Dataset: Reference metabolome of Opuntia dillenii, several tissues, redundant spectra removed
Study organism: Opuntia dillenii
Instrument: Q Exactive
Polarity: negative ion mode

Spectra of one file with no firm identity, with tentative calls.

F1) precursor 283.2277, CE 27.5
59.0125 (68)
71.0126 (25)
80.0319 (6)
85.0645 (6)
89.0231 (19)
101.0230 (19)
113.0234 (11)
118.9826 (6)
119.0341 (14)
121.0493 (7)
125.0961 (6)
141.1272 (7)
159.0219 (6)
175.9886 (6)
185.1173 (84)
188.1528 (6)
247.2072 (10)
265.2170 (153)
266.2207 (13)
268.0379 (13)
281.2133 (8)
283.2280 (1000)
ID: Ion formula C17H31O3-; adduct and structure open.

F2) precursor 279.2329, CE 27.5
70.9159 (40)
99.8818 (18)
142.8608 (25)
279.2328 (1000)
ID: Ion formula C18H31O2-; adduct and structure open.

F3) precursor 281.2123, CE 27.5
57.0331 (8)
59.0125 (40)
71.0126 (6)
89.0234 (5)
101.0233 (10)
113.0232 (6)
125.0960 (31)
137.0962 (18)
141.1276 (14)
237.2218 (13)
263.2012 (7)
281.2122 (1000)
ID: Best ion formula, uncertain: C17H29O3-.

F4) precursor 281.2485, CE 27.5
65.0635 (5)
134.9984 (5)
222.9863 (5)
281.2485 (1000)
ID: Likely formula C18H34O2 ([M-H]-, ion C18H33O2-).

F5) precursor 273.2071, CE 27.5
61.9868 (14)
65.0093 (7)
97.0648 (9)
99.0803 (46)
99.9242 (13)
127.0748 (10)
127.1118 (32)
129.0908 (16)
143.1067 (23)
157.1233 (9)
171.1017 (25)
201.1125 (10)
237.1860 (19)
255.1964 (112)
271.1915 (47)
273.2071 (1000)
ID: Ion formula C15H29O4-; adduct and structure open.

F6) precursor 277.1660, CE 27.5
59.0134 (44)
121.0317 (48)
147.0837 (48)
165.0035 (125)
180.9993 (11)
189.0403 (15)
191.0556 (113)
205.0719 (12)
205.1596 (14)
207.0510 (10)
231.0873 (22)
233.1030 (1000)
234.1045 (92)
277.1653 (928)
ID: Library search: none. Formula candidates: C13H25O6-, score 0.35.

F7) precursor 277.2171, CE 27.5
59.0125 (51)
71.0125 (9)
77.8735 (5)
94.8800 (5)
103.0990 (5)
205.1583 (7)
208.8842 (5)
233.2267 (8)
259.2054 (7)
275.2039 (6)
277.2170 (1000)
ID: Best ion formula, uncertain: C18H29O2-. The call may need more than this one scan.

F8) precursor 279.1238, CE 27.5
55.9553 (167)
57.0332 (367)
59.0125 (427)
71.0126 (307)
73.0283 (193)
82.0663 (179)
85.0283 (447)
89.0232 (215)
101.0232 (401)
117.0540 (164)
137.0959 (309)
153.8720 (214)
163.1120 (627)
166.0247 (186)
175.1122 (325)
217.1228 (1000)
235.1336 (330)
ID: Ion formula C15H19O5-; adduct and structure open.
